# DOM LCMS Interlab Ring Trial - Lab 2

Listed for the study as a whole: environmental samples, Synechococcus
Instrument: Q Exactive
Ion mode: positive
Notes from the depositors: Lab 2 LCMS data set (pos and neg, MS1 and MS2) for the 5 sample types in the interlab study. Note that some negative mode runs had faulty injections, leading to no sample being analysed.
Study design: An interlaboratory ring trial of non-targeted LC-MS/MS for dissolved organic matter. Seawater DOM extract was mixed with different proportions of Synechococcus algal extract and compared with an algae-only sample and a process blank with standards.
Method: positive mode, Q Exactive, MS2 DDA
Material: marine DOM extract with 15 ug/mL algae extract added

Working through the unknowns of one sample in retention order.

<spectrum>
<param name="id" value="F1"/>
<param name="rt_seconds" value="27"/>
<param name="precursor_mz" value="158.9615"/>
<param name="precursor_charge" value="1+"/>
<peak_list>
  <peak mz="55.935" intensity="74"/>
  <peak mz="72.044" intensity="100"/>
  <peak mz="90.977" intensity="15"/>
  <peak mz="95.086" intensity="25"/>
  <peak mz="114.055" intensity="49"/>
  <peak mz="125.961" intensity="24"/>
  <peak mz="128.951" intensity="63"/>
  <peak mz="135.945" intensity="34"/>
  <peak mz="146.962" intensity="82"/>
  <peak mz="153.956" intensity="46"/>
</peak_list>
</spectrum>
Probably not a sample metabolite as such: iron adduct ion, FeC3H5NO3+.

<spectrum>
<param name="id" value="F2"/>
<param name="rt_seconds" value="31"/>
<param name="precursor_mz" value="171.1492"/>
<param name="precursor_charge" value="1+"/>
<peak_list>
  <peak mz="55.055" intensity="5" label="C4H7+"/>
  <peak mz="72.044" intensity="35" label="C3H6NO+ loss of C6H13N"/>
  <peak mz="83.086" intensity="10" label="C6H11+ loss of C3H8N2O"/>
  <peak mz="88.953" intensity="6"/>
  <peak mz="89.071" intensity="60" label="C3H9N2O+ loss of C6H10"/>
  <peak mz="111.044" intensity="6"/>
  <peak mz="111.081" intensity="7" label="C7H11O+ loss of C2H8N2"/>
  <peak mz="130.017" intensity="5"/>
  <peak mz="153.091" intensity="5"/>
  <peak mz="171.149" intensity="100" label="precursor"/>
</peak_list>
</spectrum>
C9H19N2O+; most likely C9H18N2O as [M+H]+. No structure assigned.
Chance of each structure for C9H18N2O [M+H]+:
- 24% 3-Cyclohexyl-1,1-dimethylurea, CN(C)C(=O)NC1CCCCC1
- 76% not listed

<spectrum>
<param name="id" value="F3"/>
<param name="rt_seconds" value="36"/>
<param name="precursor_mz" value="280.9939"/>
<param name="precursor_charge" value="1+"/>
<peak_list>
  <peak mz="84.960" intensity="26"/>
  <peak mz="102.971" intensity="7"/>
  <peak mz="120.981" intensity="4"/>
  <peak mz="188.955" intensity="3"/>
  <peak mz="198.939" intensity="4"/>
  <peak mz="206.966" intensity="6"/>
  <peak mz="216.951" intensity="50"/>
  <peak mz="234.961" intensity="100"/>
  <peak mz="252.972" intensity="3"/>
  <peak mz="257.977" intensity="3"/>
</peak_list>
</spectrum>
Likely inorganic or metal-containing ion.

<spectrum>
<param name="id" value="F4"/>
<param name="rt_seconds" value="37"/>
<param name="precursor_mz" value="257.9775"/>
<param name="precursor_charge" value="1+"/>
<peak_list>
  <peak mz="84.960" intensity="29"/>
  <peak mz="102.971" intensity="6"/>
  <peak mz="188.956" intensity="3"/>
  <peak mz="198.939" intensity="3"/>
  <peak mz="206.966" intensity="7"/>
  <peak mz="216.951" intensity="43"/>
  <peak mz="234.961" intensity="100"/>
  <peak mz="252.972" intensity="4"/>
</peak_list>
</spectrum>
Likely inorganic or metal-containing ion.

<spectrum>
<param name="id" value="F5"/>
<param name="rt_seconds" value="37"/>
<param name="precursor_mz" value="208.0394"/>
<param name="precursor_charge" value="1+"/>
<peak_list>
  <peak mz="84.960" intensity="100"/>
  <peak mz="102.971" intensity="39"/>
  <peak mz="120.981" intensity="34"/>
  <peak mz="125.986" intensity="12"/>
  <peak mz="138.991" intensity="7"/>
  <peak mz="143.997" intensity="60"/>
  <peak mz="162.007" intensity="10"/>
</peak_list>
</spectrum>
Probably not a sample metabolite as such: calcium adduct ion, CaC7H10N3O2+.

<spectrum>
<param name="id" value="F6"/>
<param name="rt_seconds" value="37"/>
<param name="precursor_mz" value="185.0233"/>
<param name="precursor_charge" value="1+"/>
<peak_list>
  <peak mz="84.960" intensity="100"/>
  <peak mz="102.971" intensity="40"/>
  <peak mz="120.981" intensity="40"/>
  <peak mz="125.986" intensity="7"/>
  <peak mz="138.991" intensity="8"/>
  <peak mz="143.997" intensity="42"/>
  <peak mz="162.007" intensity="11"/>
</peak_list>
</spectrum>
Probably not a sample metabolite as such: calcium adduct ion, CaC5H9N2O3+.

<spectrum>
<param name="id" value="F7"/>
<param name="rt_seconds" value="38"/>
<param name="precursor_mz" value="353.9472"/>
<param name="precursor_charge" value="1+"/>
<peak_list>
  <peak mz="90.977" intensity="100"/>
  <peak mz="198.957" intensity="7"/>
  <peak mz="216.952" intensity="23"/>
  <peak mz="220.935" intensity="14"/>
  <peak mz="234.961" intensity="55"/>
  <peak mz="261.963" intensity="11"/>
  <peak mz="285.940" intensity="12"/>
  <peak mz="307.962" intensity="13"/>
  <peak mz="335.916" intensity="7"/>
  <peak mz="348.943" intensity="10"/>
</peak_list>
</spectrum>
Likely inorganic or metal-containing ion.

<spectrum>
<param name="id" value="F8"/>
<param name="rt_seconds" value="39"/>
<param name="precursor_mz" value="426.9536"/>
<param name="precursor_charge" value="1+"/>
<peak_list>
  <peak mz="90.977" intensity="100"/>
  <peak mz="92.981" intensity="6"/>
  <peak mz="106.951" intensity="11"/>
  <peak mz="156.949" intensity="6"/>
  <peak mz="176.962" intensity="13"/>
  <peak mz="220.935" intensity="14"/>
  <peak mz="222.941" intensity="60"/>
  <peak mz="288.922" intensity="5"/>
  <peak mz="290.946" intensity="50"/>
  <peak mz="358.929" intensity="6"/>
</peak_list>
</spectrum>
Likely inorganic or metal-containing ion.

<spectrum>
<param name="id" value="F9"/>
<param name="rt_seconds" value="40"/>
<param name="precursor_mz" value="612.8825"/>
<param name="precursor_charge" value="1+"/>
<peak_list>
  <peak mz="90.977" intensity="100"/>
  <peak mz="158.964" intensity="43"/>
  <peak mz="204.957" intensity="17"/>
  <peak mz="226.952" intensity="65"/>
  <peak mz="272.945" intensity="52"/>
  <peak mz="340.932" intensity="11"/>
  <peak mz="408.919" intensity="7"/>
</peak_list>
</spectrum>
Likely inorganic or metal-containing ion.

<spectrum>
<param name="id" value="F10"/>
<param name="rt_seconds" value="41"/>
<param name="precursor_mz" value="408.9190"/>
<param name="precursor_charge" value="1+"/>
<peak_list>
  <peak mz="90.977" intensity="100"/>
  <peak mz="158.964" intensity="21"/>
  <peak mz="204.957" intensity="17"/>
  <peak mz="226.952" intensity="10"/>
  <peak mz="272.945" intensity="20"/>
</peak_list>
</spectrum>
Likely inorganic or metal-containing ion.

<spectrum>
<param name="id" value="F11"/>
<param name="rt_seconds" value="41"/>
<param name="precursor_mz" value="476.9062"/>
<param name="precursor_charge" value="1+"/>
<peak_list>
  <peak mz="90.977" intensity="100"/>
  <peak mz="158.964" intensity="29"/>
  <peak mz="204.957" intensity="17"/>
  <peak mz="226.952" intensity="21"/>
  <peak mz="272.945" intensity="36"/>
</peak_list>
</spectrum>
Likely inorganic or metal-containing ion.

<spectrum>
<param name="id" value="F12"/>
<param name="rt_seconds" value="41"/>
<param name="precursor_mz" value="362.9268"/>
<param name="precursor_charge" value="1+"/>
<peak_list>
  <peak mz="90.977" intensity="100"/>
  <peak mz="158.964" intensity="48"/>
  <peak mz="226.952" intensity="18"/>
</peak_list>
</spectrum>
Likely inorganic or metal-containing ion.

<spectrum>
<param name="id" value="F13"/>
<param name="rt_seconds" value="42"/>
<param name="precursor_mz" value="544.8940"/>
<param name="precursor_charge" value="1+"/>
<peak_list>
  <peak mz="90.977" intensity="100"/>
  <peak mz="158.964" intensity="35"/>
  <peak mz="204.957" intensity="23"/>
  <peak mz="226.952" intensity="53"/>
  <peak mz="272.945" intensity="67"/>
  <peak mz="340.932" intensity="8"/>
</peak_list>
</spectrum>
Likely inorganic or metal-containing ion.

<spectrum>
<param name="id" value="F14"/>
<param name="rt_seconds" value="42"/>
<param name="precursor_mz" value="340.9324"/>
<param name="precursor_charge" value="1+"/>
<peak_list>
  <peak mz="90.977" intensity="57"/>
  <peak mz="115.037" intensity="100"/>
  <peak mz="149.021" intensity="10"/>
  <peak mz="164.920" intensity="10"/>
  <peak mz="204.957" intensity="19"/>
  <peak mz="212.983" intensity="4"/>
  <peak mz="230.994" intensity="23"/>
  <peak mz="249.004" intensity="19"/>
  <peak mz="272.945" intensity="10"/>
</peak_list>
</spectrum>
Likely inorganic or metal-containing ion.

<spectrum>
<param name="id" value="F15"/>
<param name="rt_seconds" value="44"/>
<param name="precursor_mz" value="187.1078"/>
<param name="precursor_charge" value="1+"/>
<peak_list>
  <peak mz="80.948" intensity="6"/>
  <peak mz="110.060" intensity="7" label="C6H8NO+ loss of C2H7NO2"/>
  <peak mz="113.000" intensity="53"/>
  <peak mz="125.071" intensity="32" label="C6H9N2O+ loss of C2H6O2"/>
  <peak mz="139.058" intensity="8"/>
  <peak mz="146.030" intensity="5"/>
  <peak mz="151.087" intensity="8" label="C8H11N2O+ loss of 2 H2O"/>
  <peak mz="169.097" intensity="15" label="C8H13N2O2+ loss of H2O"/>
  <peak mz="172.084" intensity="16"/>
  <peak mz="187.107" intensity="100" label="precursor"/>
</peak_list>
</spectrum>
Tentative composition C8H15N2O3+.

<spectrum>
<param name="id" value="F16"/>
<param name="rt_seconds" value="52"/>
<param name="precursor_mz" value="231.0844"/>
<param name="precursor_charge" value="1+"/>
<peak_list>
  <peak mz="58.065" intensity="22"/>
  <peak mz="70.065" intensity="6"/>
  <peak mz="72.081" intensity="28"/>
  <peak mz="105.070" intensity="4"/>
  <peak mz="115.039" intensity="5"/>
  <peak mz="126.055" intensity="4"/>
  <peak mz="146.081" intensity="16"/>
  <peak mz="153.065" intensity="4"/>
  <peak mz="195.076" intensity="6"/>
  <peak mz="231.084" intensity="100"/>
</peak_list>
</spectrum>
Fragments with one fitting formula: 126.055 C6H8NO2+, 105.070 C8H9+, 72.081 C4H10N+, 70.065 C4H8N+, 58.065 C3H8N+. Possible markers: 70.065 (proline immonium).

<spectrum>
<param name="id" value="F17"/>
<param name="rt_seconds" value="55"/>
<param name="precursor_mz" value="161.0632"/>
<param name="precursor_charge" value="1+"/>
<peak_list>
  <peak mz="61.011" intensity="22" label="C2H5S+"/>
  <peak mz="71.049" intensity="27" label="C4H7O+ loss of C3H6OS"/>
  <peak mz="99.044" intensity="92" label="C5H7O2+ loss of C2H6S"/>
  <peak mz="161.063" intensity="100" label="precursor"/>
</peak_list>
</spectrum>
Tentative composition C7H13O2S+.
Chance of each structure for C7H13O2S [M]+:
- 10% [(E)-4-methoxy-4-oxobut-2-enyl]-dimethylsulfanium, COC(=O)C=CC[S+](C)C
- 5% C=C(C[S+](C)C)C(=O)OC (in silico)
- 4% CC(=O)C(=O)CC[S+](C)C (in silico)
- 81% not listed

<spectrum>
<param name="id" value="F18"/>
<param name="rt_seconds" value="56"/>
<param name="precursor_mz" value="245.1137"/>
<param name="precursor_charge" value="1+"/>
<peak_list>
  <peak mz="72.081" intensity="5" label="C4H10N+"/>
  <peak mz="137.071" intensity="1" label="C7H9N2O+"/>
  <peak mz="151.087" intensity="1" label="C8H11N2O+ loss of C2H6O4"/>
  <peak mz="186.100" intensity="16"/>
  <peak mz="197.092" intensity="1" label="C9H13N2O3+ loss of CH4O2"/>
  <peak mz="199.108" intensity="1" label="C9H15N2O3+ loss of CH2O2"/>
  <peak mz="209.092" intensity="3" label="C10H13N2O3+ loss of 2 H2O"/>
  <peak mz="227.103" intensity="1" label="C10H15N2O4+ loss of H2O"/>
  <peak mz="230.090" intensity="13" label="C9H14N2O5+•"/>
  <peak mz="245.113" intensity="100" label="precursor"/>
</peak_list>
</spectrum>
Likely Palythine, COC1=C(NCC(=O)O)CC(O)(CO)CC1=N (C10H16N2O5, [M+H]+). Class: Carboxylic acids and derivatives.
Chance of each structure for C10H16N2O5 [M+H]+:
- 79% Palythine, COC1=C(NCC(=O)O)CC(O)(CO)CC1=N
- 21% not listed

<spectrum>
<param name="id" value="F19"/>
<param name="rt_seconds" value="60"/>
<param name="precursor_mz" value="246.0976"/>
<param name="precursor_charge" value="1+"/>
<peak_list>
  <peak mz="72.081" intensity="3" label="C4H10N+"/>
  <peak mz="146.081" intensity="4" label="C6H12NO3+"/>
  <peak mz="152.071" intensity="11" label="C8H10NO2+ loss of C2H6O4"/>
  <peak mz="154.086" intensity="4" label="C8H12NO2+ loss of C2H4O4"/>
  <peak mz="182.081" intensity="5" label="C9H12NO3+ loss of CH2O2 + H2O"/>
  <peak mz="198.076" intensity="3" label="C9H12NO4+ loss of CH4O2"/>
  <peak mz="200.091" intensity="19" label="C9H14NO4+ loss of CH2O2"/>
  <peak mz="210.076" intensity="7" label="C10H12NO4+ loss of 2 H2O"/>
  <peak mz="228.086" intensity="3" label="C10H14NO5+ loss of H2O"/>
  <peak mz="246.097" intensity="100" label="precursor"/>
</peak_list>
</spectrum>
Tentatively Mycosporine glycine, COC1=C(NCC(=O)O)CC(O)(CO)CC1=O (C10H15NO6, [M+H]+).
Chance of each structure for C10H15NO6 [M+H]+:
- 53% Mycosporine glycine, COC1=C(NCC(=O)O)CC(O)(CO)CC1=O
- 47% not listed

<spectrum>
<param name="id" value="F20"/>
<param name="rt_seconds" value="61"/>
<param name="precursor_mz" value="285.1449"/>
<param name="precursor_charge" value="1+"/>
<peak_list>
  <peak mz="197.092" intensity="10" label="C9H13N2O3+ loss of C4H8O2"/>
  <peak mz="224.116" intensity="4" label="C11H16N2O3+•"/>
  <peak mz="225.123" intensity="5" label="C11H17N2O3+ loss of C2H4O2"/>
  <peak mz="226.131" intensity="4" label="C11H18N2O3+•"/>
  <peak mz="239.103" intensity="8" label="C11H15N2O4+ loss of C2H6O"/>
  <peak mz="239.139" intensity="6" label="C12H19N2O3+ loss of CH2O2"/>
  <peak mz="252.110" intensity="8" label="C12H16N2O4+•"/>
  <peak mz="253.118" intensity="1" label="C12H17N2O4+ loss of CH4O"/>
  <peak mz="270.121" intensity="15" label="C12H18N2O5+•"/>
  <peak mz="285.144" intensity="100" label="precursor"/>
</peak_list>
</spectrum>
Likely Palythene, CC=CNC1=C(OC)C(=NCC(=O)O)CC(O)(CO)C1 (C13H20N2O5, [M+H]+).
Chance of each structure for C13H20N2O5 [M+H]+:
- 76% Palythene, CC=CNC1=C(OC)C(=NCC(=O)O)CC(O)(CO)C1
- 24% not listed

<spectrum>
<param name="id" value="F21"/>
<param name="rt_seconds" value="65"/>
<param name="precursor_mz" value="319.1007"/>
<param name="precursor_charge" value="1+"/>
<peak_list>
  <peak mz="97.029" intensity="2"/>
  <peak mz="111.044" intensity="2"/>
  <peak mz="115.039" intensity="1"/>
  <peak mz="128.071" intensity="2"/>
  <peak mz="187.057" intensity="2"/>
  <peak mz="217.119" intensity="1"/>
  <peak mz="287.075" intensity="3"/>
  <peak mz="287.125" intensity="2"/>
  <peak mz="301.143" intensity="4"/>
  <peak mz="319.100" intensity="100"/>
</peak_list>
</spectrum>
Neutral losses: CH4O to 287.075, C5H8O4 to 187.057. Fragments with one fitting formula: 128.071 C6H10NO2+, 115.039 C5H7O3+, 111.044 C6H7O2+, 97.029 C5H5O2+.

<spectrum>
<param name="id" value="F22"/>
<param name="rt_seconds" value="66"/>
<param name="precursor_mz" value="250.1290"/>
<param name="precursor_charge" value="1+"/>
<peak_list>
  <peak mz="84.045" intensity="12" label="C4H6NO+"/>
  <peak mz="96.045" intensity="12" label="C5H6NO+"/>
  <peak mz="97.029" intensity="17" label="C5H5O2+"/>
  <peak mz="104.071" intensity="12" label="C4H10NO2+"/>
  <peak mz="115.039" intensity="9" label="C5H7O3+"/>
  <peak mz="126.055" intensity="41" label="C6H8NO2+"/>
  <peak mz="138.055" intensity="100" label="C7H8NO2+"/>
  <peak mz="168.065" intensity="39" label="C8H10NO3+ loss of C2H10O3"/>
  <peak mz="200.092" intensity="9" label="C9H14NO4+ loss of CH6O2"/>
  <peak mz="218.102" intensity="22" label="C9H16NO5+ loss of CH4O"/>
</peak_list>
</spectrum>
Tentatively COC1OC(CO)C(OC)C(O)C1NC(C)=O or a related isomer (C10H19NO6, [M+H]+).

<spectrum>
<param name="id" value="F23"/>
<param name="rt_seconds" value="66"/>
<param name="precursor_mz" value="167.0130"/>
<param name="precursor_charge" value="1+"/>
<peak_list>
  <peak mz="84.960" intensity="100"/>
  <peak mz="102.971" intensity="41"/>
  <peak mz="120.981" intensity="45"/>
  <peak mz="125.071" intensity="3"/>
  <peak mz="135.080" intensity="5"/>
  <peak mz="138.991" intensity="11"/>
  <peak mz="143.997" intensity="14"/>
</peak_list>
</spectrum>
Likely inorganic or metal-containing ion.

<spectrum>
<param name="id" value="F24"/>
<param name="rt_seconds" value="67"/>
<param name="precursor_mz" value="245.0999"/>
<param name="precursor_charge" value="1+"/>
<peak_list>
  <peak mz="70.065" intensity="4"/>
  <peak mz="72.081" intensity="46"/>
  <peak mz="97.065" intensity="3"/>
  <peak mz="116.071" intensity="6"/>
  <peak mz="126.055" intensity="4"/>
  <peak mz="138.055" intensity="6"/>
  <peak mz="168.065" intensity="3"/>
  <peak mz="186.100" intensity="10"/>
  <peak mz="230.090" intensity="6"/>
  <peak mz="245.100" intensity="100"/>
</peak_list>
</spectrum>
Tentative composition C9H18NaO6+.

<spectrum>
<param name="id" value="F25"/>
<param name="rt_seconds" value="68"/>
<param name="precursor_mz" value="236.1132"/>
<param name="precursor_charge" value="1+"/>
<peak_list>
  <peak mz="84.045" intensity="14" label="C4H6NO+"/>
  <peak mz="96.045" intensity="6" label="C5H6NO+"/>
  <peak mz="97.029" intensity="6" label="C5H5O2+"/>
  <peak mz="98.060" intensity="9" label="C5H8NO+"/>
  <peak mz="126.055" intensity="51" label="C6H8NO2+"/>
  <peak mz="138.055" intensity="100" label="C7H8NO2+ loss of C2H10O4"/>
  <peak mz="144.066" intensity="34" label="C6H10NO3+ loss of C3H8O3"/>
  <peak mz="168.065" intensity="31" label="C8H10NO3+ loss of CH8O3"/>
  <peak mz="186.076" intensity="29" label="C8H12NO4+ loss of CH6O2"/>
  <peak mz="204.087" intensity="29" label="C8H14NO5+ loss of CH4O"/>
</peak_list>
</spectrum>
Likely Methyl 2-acetamido-2-deoxy-glucopyranoside, COC1OC(CO)C(O)C(O)C1NC(C)=O or a close isomer (C9H17NO6, [M+H]+).

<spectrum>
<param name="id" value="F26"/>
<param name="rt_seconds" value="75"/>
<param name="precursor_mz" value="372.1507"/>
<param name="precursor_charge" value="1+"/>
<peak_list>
  <peak mz="75.044" intensity="100" label="C3H7O2+"/>
  <peak mz="83.049" intensity="19" label="C5H7O+"/>
  <peak mz="85.029" intensity="43" label="C4H5O2+"/>
  <peak mz="87.044" intensity="17" label="C4H7O2+"/>
  <peak mz="111.044" intensity="26" label="C6H7O2+"/>
  <peak mz="129.055" intensity="26" label="C6H9O3+"/>
  <peak mz="141.018" intensity="96" label="C6H5O4+"/>
  <peak mz="155.034" intensity="17" label="C7H7O4+"/>
  <peak mz="159.029" intensity="17" label="C6H7O5+"/>
  <peak mz="177.075" intensity="24" label="C7H13O5+"/>
</peak_list>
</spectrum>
Tentatively COC1OC(C(=O)O)C(OC2OC(C)C(O)C(O)C2O)C(O)C1O or a related isomer (C13H22O11, [M+NH4]+).

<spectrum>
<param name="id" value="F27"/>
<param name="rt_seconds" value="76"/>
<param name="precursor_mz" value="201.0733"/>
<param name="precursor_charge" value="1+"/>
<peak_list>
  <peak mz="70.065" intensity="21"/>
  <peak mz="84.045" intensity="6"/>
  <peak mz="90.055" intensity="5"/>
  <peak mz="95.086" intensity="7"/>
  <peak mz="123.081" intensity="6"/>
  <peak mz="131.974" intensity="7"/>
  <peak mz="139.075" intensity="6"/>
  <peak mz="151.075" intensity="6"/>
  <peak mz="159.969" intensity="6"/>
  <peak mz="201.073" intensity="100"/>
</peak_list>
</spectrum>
Fragments with one fitting formula: 90.055 C3H8NO2+, 84.045 C4H6NO+, 70.065 C4H8N+. Possible markers: 84.045 (glutamate or glutamine fragment), 70.065 (proline immonium).

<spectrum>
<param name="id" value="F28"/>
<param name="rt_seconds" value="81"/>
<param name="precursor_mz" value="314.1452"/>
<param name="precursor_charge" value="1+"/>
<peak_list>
  <peak mz="85.029" intensity="40" label="C4H5O2+"/>
  <peak mz="97.029" intensity="34" label="C5H5O2+"/>
  <peak mz="103.039" intensity="30" label="C4H7O3+"/>
  <peak mz="115.039" intensity="38" label="C5H7O3+"/>
  <peak mz="127.039" intensity="88" label="C6H7O3+"/>
  <peak mz="133.049" intensity="27" label="C5H9O4+"/>
  <peak mz="169.050" intensity="20" label="C8H9O4+"/>
  <peak mz="229.071" intensity="100" label="C10H13O6+ loss of CH11NO3"/>
  <peak mz="247.081" intensity="20" label="C10H15O7+ loss of CH9NO2"/>
  <peak mz="265.092" intensity="72" label="C10H17O8+ loss of CH7NO"/>
</peak_list>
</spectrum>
Tentatively COC(=O)C1(OC)CC(O)C(O)C(C(O)C(O)CO)O1 or a related isomer (C11H20O9, [M+NH4]+).
Chance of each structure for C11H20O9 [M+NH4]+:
- 20% COC(=O)C1(OC)CC(O)C(O)C(C(O)C(O)CO)O1
- 80% not listed

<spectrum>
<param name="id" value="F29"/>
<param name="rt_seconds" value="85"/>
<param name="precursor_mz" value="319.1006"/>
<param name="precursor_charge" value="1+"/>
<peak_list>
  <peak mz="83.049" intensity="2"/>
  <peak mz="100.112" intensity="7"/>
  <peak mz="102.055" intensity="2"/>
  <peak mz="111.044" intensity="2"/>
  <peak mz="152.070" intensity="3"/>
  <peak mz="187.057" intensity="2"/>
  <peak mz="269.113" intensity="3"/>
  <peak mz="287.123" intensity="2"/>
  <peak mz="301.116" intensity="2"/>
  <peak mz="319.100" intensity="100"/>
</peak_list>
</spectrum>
Neutral losses: C5H8O4 to 187.057. Fragments with one fitting formula: 111.044 C6H7O2+, 102.055 C4H8NO2+, 100.112 C6H14N+, 83.049 C5H7O+.

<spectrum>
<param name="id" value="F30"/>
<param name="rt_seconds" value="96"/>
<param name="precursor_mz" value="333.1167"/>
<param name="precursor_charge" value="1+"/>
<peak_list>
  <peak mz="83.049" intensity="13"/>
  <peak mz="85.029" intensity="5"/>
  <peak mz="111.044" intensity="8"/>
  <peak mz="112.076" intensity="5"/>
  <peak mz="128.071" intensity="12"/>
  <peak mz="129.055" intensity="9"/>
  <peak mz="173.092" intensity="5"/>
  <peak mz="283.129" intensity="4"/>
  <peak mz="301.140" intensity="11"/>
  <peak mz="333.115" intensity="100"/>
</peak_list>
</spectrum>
Tentative composition C12H22NaO9+.

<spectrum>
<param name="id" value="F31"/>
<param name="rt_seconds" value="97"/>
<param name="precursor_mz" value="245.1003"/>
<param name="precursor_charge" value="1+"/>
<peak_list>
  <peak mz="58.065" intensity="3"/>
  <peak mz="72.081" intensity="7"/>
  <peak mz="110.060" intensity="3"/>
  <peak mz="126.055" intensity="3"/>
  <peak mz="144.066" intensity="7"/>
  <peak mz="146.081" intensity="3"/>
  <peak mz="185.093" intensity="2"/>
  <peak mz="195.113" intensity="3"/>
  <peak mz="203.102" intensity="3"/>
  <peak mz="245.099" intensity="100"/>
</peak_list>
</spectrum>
Composition C9H18NaO6+; not identified further. Another ion of the same compound would help confirm this.

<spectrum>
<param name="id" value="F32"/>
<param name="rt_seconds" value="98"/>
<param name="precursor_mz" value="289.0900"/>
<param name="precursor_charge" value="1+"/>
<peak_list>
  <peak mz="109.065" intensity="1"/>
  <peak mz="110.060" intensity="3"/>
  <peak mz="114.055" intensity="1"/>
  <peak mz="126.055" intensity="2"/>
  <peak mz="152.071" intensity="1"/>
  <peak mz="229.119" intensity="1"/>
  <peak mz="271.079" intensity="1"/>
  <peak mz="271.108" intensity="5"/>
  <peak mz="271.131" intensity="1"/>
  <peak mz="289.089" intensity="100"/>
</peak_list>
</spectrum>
Neutral losses: H2O to 271.079. Fragments with one fitting formula: 152.071 C8H10NO2+, 126.055 C6H8NO2+, 114.055 C5H8NO2+, 110.060 C6H8NO+, 109.065 C7H9O+.

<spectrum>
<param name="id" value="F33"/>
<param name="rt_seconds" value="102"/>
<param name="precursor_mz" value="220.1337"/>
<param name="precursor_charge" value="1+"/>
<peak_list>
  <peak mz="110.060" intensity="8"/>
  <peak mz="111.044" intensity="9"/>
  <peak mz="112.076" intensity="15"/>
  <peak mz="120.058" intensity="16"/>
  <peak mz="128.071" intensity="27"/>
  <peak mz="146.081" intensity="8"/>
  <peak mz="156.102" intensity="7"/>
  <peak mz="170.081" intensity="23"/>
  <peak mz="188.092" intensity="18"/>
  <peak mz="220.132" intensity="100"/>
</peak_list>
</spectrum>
Fragments with one fitting formula: 128.071 C6H10NO2+, 112.076 C6H10NO+, 111.044 C6H7O2+, 110.060 C6H8NO+.

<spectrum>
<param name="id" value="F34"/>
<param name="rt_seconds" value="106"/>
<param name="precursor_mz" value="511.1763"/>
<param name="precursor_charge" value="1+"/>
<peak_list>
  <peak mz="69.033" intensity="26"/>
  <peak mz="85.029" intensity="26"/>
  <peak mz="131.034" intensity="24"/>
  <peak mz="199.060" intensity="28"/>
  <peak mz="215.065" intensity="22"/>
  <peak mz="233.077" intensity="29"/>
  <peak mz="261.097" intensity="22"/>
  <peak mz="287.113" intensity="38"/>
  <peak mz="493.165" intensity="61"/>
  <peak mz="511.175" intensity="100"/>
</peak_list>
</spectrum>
Neutral losses: H2O to 493.165. Fragments with one fitting formula: 85.029 C4H5O2+, 69.033 C4H5O+.
